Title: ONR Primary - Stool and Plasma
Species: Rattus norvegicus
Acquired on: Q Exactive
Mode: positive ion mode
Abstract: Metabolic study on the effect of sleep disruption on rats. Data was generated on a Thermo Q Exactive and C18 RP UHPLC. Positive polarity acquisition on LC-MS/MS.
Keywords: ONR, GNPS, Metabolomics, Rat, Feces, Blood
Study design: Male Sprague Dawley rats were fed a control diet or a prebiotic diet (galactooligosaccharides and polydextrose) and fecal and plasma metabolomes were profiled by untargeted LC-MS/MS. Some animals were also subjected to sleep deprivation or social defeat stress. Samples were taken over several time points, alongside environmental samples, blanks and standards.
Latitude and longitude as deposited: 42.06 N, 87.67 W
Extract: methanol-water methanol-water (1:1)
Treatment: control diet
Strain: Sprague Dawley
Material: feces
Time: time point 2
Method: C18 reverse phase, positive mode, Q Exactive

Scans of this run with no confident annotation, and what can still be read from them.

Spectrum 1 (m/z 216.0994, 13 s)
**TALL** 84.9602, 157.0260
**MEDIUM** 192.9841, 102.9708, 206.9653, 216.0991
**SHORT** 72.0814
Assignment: Tentative composition C11H15NNaO2+. Some main peaks are unassigned, so the spectrum may be mixed.

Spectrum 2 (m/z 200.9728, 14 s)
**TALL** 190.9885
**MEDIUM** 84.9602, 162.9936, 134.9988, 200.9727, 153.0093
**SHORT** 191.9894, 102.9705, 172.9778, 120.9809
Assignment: Likely calcium adduct ion: CaC8H3NO3+.

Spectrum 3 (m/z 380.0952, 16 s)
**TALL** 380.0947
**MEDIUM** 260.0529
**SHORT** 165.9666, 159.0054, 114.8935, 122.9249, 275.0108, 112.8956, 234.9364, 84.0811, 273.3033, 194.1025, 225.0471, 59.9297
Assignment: Ranked ion formulas (unconfirmed): C12H23KNO10+, score 0.20. Fragments with one fitting formula: 84.0811 C5H10N+.

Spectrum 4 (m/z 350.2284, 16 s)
**TALL** 100.0761 [C5H10NO+], 171.1491 [C9H19N2O+], 216.1229 [C10H18NO4+], 350.2283 [precursor]
**MEDIUM** 234.1334 [C10H20NO5+], 198.1123, 314.2073 [C15H28N3O4+ loss of 2 H2O], 332.2179 [C15H30N3O5+ loss of H2O], 157.1336 [C8H17N2O+], 84.0813 [C5H10N+], 112.0760 [C6H10NO+], 169.1334 [C9H17N2O+], 70.0658 [C4H8N+], 230.0508
Assignment: Likely formula C15H31N3O6 ([M+H]+, ion C15H32N3O6+).

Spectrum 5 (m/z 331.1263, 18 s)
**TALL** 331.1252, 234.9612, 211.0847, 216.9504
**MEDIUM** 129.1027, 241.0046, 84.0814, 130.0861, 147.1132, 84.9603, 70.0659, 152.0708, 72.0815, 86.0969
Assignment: Fragments with one fitting formula: 152.0708 C8H10NO2+, 147.1132 C6H15N2O2+, 130.0861 C6H12NO2+, 129.1027 C6H13N2O+, 86.0969 C5H12N+, 84.0814 C5H10N+.

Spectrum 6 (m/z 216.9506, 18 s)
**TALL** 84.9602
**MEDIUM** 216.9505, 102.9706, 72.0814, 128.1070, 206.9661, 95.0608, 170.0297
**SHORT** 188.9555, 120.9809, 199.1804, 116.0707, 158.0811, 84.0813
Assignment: Reads as inorganic or metal-containing ion. This scan alone may not settle the call.

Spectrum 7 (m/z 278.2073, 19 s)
**TALL** 112.1123 [C7H14N+], 84.0813 [C5H10N+], 129.1387 [C7H17N2+], 278.2071 [precursor], 204.1229 [C9H18NO4+ loss of C3H10N2], 72.0814 [C4H10N+], 186.1124 [C9H16NO3+ loss of C3H12N2O]
**MEDIUM** 155.1178, 144.1019 [C7H14NO2+], 128.0706 [C6H10NO2+], 98.9757, 251.0434, 130.0864 [C6H12NO2+], 219.0173
Assignment: Tentative composition C12H28N3O4+.
Structure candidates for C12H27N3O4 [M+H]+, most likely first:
  NCCCNCCCCNCC(=O)C(O)C(O)CO (in silico) 0.07
  NCCCNCCCCNC(=O)CC(O)C(O)CO (in silico) 0.04
  other 0.89

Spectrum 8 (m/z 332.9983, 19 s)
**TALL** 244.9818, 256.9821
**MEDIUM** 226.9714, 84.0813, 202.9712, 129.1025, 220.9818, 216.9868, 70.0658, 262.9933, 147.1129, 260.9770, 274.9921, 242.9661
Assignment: Reads as inorganic or metal-containing ion.

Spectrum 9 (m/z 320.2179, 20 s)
**TALL** 84.0813 [C5H10N+], 100.0761 [C5H10NO+], 320.2173 [precursor], 72.0814 [C4H10N+], 70.0658 [C4H8N+], 171.1490 [C9H19N2O+], 128.0705 [C6H10NO2+], 274.0587, 204.1227 [C9H18NO4+]
**MEDIUM** 186.1124 [C9H16NO3+], 113.1076 [C6H13N2+], 232.1185 [C10H18NO5+ loss of C4H12N2], 292.0693, 143.1180 [C7H15N2O+]
Assignment: Tentative composition C14H30N3O5+. This scan alone may not settle the call.

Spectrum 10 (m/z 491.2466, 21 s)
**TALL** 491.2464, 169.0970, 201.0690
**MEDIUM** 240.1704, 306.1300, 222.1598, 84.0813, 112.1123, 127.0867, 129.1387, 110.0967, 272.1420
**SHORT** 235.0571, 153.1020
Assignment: Fragments with one fitting formula: 169.0970 C8H13N2O2+, 129.1387 C7H17N2+, 127.0867 C6H11N2O+, 112.1123 C7H14N+, 110.0967 C7H12N+, 84.0813 C5H10N+.

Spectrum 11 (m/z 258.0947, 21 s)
**TALL** 258.0945 [precursor]
**MEDIUM** 177.0242, 70.0658 [C4H8N+], 213.0244, 131.0189, 241.0190, 231.0349, 84.0813 [C5H10N+]
**SHORT** 195.0346, 212.1275, 72.0814 [C4H10N+], 97.0288 [C5H5O2+], 215.0402, 129.1023
Assignment: Tentatively Methyl 2-acetamido-2-deoxy-glucopyranoside, COC1OC(CO)C(O)C(O)C1NC(C)=O or a related isomer (C9H17NO6, [M+Na]+). Likely class: Organooxygen compounds. This ion alone may not settle the call.

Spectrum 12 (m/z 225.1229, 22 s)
**TALL** 225.1229 [precursor]
**MEDIUM** 110.0716, 181.1331 [C10H17N2O+ loss of CO2], 156.0766, 126.0551 [C6H8NO2+ loss of C5H9NO], 101.0601 [C5H9O2+], 84.0812 [C5H10N+], 135.0917 [C8H11N2+ loss of C3H6O3], 109.0762 [C6H9N2+]
**SHORT** 124.0759 [C7H10NO+], 153.1019 [C8H13N2O+ loss of C3H4O2], 179.1179 [C10H15N2O+ loss of CH2O2], 180.1137, 55.0551 [C4H7+]
Assignment: Tentative composition C11H17N2O3+.

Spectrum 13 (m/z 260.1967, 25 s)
**TALL** 86.0969 [C5H12N+], 84.0813 [C5H10N+]
**MEDIUM** 129.1022 [C6H13N2O+], 147.1127 [C6H15N2O2+], 260.1965 [precursor], 130.0863 [C6H12NO2+], 148.0603
**SHORT** 243.1701 [C12H23N2O3+ loss of NH3], 130.0500 [C5H8NO3+], 84.0450 [C4H6NO+], 147.0764 [C5H11N2O3+], 101.1078 [C5H13N2+], 72.0813 [C4H10N+], 69.0706
Assignment: Likely formula C12H25N3O3 ([M+H]+, ion C12H26N3O3+). Likely class: Carboxylic acids and derivatives.
Structure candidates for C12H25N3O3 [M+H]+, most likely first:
  isoleucyl-lysine, CCC(C)C(N)C(=O)NC(CCCCN)C(=O)O 0.20
  leucyllysine, CC(C)CC(N)C(=O)NC(CCCCN)C(=O)O 0.12
  other 0.68

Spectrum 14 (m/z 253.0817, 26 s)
**TALL** 137.0456, 182.0810 [C9H12NO3+ loss of C2HNO2], 253.0814 [precursor], 136.0757 [C8H10NO+], 165.0544 [C9H9O3+ loss of C2H4N2O2], 136.0618, 84.0814 [C5H10N+], 120.0812 [C8H10N+]
**MEDIUM** 161.0708 [C9H9N2O+ loss of C2H4O4], 207.0764 [C10H11N2O3+ loss of CH2O2], 208.0605 [C10H10NO4+ loss of CH3NO], 101.0602 [C5H9O2+], 118.0654 [C8H8N+], 172.0386 [C10H6NO2+ loss of CH7NO3]
Assignment: Tentative composition C11H13N2O5+.
Structure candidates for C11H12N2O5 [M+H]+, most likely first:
  NC(=O)C(=O)NC(Cc1ccc(O)cc1)C(=O)O (in silico) 0.12
  other 0.88

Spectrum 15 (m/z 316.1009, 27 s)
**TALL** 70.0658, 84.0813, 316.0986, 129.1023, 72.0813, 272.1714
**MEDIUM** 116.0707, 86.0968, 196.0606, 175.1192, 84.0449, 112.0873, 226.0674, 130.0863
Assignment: Fragments with one fitting formula: 130.0863 C6H12NO2+, 129.1023 C6H13N2O+, 116.0707 C5H10NO2+, 112.0873 C5H10N3+, 86.0968 C5H12N+, 84.0813 C5H10N+, 84.0449 C4H6NO+, 72.0813 C4H10N+, 70.0658 C4H8N+.

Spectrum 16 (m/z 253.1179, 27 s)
**TALL** 136.0757 [C8H10NO+], 182.0811 [C9H12NO3+ loss of C3H5NO], 137.0457, 165.0545 [C9H9O3+ loss of C3H8N2O], 120.0809 [C8H10N+], 84.0813 [C5H10N+], 253.1182 [precursor], 136.0618
**MEDIUM** 161.0709 [C9H9N2O+ loss of C3H8O3], 153.1021 [C8H13N2O+], 208.0602 [C10H10NO4+ loss of C2H7N], 101.0603 [C5H9O2+], 207.0767 [C10H11N2O3+ loss of C2H6O], 209.1283 [C11H17N2O2+ loss of CO2]
Assignment: Likely formula C12H16N2O4 ([M+H]+, ion C12H17N2O4+).
Structure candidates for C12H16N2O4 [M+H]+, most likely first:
  CC(N)C(=O)NC(Cc1ccc(O)cc1)C(=O)O 0.30
  H-Beta-Ala-Tyr-OH, NCCC(=O)NC(Cc1ccc(O)cc1)C(=O)O 0.09
  CNCC(=O)NC(Cc1ccc(O)cc1)C(=O)O 0.06
  other 0.55

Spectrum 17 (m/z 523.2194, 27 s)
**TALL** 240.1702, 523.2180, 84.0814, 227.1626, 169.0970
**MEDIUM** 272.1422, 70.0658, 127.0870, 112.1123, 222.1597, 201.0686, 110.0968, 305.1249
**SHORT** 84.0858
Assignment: Fragments with one fitting formula: 127.0870 C6H11N2O+, 112.1123 C7H14N+, 110.0968 C7H12N+, 84.0814 C5H10N+, 70.0658 C4H8N+.

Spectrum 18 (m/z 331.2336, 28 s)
**TALL** 129.1023 [C6H13N2O+], 84.0813 [C5H10N+], 86.0969 [C5H12N+], 157.1334 [C8H17N2O+]
**MEDIUM** 147.1128 [C6H15N2O2+], 72.0815 [C4H10N+], 331.2368 [precursor], 130.0862 [C6H12NO2+], 185.1284 [C9H17N2O2+], 267.1814 [C13H23N4O2+ loss of C2H8O2], 70.0658 [C4H8N+], 147.0766 [C5H11N2O3+], 148.0605 [C5H10NO4+], 200.1393 [C9H18N3O2+]
Assignment: Tentatively alanylisoleucyllysine, CCC(C)C(NC(=O)C(C)N)C(=O)NC(CCCCN)C(=O)O or a related isomer (C15H30N4O4, [M+H]+). Likely class: Polypeptides.
Structure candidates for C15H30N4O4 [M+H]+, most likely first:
  alanylisoleucyllysine, CCC(C)C(NC(=O)C(C)N)C(=O)NC(CCCCN)C(=O)O 0.08
  alanylleucyllysine, CC(C)CC(NC(=O)C(C)N)C(=O)NC(CCCCN)C(=O)O 0.06
  other 0.86

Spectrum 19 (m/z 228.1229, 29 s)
**TALL** 84.0813 [C5H10N+], 86.0968 [C5H12N+], 70.0657 [C4H8N+], 228.1213 [precursor]
**MEDIUM** 210.1125 [C11H16NO3+ loss of H2O], 72.0812 [C4H10N+], 182.1164, 110.0717, 129.1025, 183.1128, 141.1024, 164.1070 [C10H14NO+ loss of CH2O2 + H2O], 192.1023 [C11H14NO2+ loss of 2 H2O], 110.0602 [C6H8NO+]
Assignment: Likely formula C11H17NO4 ([M+H]+, ion C11H18NO4+).
Structure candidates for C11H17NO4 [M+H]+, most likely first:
  CCC(C)C(NC(=O)C=CC(C)=O)C(=O)O (in silico) 0.12
  CC(=O)C=CC(=O)NC(CC(C)C)C(=O)O (in silico) 0.03
  other 0.85

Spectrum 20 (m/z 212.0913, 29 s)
**TALL** 212.0912 [precursor], 112.0396 [C5H6NO2+], 101.0602 [C5H9O2+]
**MEDIUM** 84.0813 [C5H10N+], 86.0969, 70.0658 [C4H8N+], 72.0814 [C4H10N+], 120.0813 [C8H10N+ loss of C2H4O4], 152.0711 [C8H10NO2+ loss of C2H4O2], 55.0550 [C4H7+], 110.0714, 167.1182, 136.0758 [C8H10NO+ loss of C2H4O3], 194.0810 [C10H12NO3+ loss of H2O]
Assignment: Likely formula C10H13NO4 ([M+H]+, ion C10H14NO4+). This scan alone may not settle the call.
Structure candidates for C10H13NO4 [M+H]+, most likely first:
  6-Maleimidocaproic acid, O=C(O)CCCCCN1C(=O)C=CC1=O 0.21
  other 0.79

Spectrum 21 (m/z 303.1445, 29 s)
**TALL** 110.0716 [C5H8N3+], 86.0969 [C5H12N+]
**MEDIUM** 84.0812 [C5H10N+], 70.0658 [C4H8N+], 129.1021 [C6H13N2O+], 72.0814 [C4H10N+], 175.1190, 130.0862 [C6H12NO2+], 303.1452 [precursor], 84.0450 [C4H6NO+], 156.0768 [C6H10N3O2+]
**SHORT** 285.1366, 147.1127, 143.1178 [C7H15N2O+]
Assignment: Likely formula C15H18N4O3 ([M+H]+, ion C15H19N4O3+).
Structure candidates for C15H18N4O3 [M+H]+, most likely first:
  Histidinyl-Phenylalanine, NC(Cc1cnc[nH]1)C(=O)NC(Cc1ccccc1)C(=O)O 0.16
  Phe-his, NC(Cc1ccccc1)C(=O)NC(Cc1cnc[nH]1)C(=O)O 0.06
  other 0.78

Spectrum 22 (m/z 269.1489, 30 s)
**TALL** 269.1495 [precursor]
**MEDIUM** 169.0971 [C8H13N2O2+], 69.0454 [C3H5N2+], 110.0715, 101.0601 [C5H9O2+]
**SHORT** 55.0550 [C4H7+], 152.0703 [C8H10NO2+], 83.0496 [C5H7O+], 84.0815 [C5H10N+], 70.0658 [C4H8N+], 156.0766, 147.0583, 182.0812 [C9H12NO3+ loss of C4H9NO], 118.0323
Assignment: Tentative composition C13H21N2O4+. This ion alone may not settle the call.

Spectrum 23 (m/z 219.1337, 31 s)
**TALL** 60.0452 [C2H6NO+], 132.1019 [C6H14NO2+ loss of C3H5NO2], 86.0969 [C5H12N+], 90.0554 [C3H8NO2+], 173.1284 [C8H17N2O2+ loss of CH2O2]
**MEDIUM** 202.1076 [C9H16NO4+ loss of NH3], 184.0968 [C9H14NO3+ loss of H2O + NH3], 219.1339 [precursor], 116.0344 [C4H6NO3+], 72.0813 [C4H10N+], 84.0813 [C5H10N+], 124.0759 [C7H10NO+ loss of C2H9NO3]
**SHORT** 74.0606 [C3H8NO+], 201.1240 [C9H17N2O3+ loss of H2O]
Assignment: Tentatively Serylleucine, CC(C)CC(NC(=O)C(N)CO)C(=O)O or a related isomer (C9H18N2O4, [M+H]+). Likely class: Carboxylic acids and derivatives.
Structure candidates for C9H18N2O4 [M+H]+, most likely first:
  Serylleucine, CC(C)CC(NC(=O)C(N)CO)C(=O)O 0.20
  Ser-Ile, CCC(C)C(NC(=O)C(N)CO)C(=O)O 0.19
  other 0.61

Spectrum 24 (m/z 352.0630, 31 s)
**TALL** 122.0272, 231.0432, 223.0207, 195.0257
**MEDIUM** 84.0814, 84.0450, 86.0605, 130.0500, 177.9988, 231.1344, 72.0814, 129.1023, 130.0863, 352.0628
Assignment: Ranked ion formulas (unconfirmed): C11H18N3O6S2+, score 0.47. Losses from the precursor: C5H7NO3 to 223.0207. Fragments with one fitting formula: 130.0863 C6H12NO2+, 130.0500 C5H8NO3+, 129.1023 C6H13N2O+, 86.0605 C4H8NO+, 84.0814 C5H10N+, 84.0450 C4H6NO+, 72.0814 C4H10N+.

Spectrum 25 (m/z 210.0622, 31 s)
**TALL** 182.0673 [C6H8N5O2+ loss of CO], 210.0613 [precursor], 110.0603
**MEDIUM** 123.0918, 101.0602, 87.0445 [C4H7O2+], 154.0720 [C5H8N5O+ loss of C2O2], 166.0858, 55.0551 [C4H7+], 146.0600, 137.1073, 72.0815, 83.0497, 150.1111
Assignment: Likely formula C7H7N5O3 ([M+H]+, ion C7H8N5O3+).
Structure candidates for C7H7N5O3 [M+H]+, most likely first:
  2-amino-8-methyl-3,5-dihydropteridine-4,6,7-trione, Cn1c(=O)c(=O)[nH]c2c(=O)[nH]c(N)nc21 0.18
  2-amino-3-methyl-5,8-dihydropteridine-4,6,7-trione, Cn1c(N)nc2[nH]c(=O)c(=O)[nH]c2c1=O 0.08
  Taylorflavin A, Cn1nc2[nH]c(=O)n(C)c(=O)c2nc1=O 0.03
  other 0.71

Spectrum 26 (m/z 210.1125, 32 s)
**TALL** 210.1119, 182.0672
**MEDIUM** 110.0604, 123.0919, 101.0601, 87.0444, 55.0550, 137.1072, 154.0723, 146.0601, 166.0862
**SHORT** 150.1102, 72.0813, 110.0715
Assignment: Likely formula C11H15NO3 ([M+H]+, ion C11H16NO3+).

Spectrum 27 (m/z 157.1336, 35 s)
**TALL** 86.0969 [C5H12N+ loss of C3H5NO]
**MEDIUM** 125.0026
**SHORT** 98.0602 [C5H8NO+ loss of C3H9N], 106.9924, 70.0657 [C4H8N+ loss of C4H9NO], 72.0813 [C4H10N+ loss of C4H7NO], 140.0703, 97.0080, 110.0715, 112.0759 [C6H10NO+ loss of C2H7N], 56.9655
Assignment: Likely formula C8H16N2O ([M+H]+, ion C8H17N2O+).

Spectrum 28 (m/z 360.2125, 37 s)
**TALL** 86.0969 [C5H12N+], 185.1648 [C10H21N2O+]
**MEDIUM** 72.0814 [C4H10N+], 129.1022 [C6H13N2O+], 84.0813 [C5H10N+], 213.1597 [C11H21N2O2+]
**SHORT** 148.0600 [C5H10NO4+], 147.1132 [C6H15N2O2+], 130.0867 [C6H12NO2+], 247.1287 [C10H19N2O5+], 187.1445 [C9H19N2O2+], 175.1184, 158.0919 [C6H12N3O2+], 70.0659 [C4H8N+]
Assignment: Tentatively Leu-Val-Glu, CC(C)CC(N)C(=O)NC(C(=O)NC(CCC(=O)O)C(=O)O)C(C)C or a related isomer (C16H29N3O6, [M+H]+). Likely class: Polypeptides.
Structure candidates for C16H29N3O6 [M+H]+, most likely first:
  Val-Ile-Glu, CCC(C)C(NC(=O)C(N)C(C)C)C(=O)NC(CCC(=O)O)C(=O)O 0.06
  Leu-Val-Glu, CC(C)CC(N)C(=O)NC(C(=O)NC(CCC(=O)O)C(=O)O)C(C)C 0.04
  Ile-Val-Glu, CCC(C)C(N)C(=O)NC(C(=O)NC(CCC(=O)O)C(=O)O)C(C)C 0.04
  other 0.86

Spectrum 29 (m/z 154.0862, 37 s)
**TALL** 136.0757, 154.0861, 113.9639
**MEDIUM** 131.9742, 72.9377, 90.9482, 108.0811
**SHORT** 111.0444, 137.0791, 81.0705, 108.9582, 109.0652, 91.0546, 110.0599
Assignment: The ion is C8H12NO2+.
